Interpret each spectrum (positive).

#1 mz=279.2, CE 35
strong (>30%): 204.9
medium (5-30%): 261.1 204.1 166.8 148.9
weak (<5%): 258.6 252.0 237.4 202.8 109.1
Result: Ion formula probably C16H23O4+. The call may need more than this one scan. RT 1871 s.

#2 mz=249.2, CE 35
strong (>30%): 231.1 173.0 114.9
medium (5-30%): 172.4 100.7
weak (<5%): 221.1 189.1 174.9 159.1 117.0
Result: Ion formula probably C13H29O4+. The call may need more than this one scan. RT 1883 s.

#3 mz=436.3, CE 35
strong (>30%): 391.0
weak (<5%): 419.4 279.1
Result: Ion formula probably C26H46NO4+. The call may need more than this one scan. RT 1887 s.

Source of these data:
Instrument: LTQ-FT (Thermo Fisher Scientific)
Sample: blank or medium control
Study: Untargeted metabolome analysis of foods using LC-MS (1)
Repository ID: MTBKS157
